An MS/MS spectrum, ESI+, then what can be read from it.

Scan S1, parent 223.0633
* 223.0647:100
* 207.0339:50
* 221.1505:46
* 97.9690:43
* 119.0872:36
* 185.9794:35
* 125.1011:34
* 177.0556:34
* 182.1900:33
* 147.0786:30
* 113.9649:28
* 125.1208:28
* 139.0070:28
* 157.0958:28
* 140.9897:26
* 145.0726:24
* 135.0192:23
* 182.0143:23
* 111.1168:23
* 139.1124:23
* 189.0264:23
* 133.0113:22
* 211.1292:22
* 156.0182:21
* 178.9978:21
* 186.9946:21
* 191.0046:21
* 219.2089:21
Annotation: Not annotated. RT = 8.6 min

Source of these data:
Instrument: maXis 4G
Run type: blank
Title: Nobel twin study blood plasma
Accession: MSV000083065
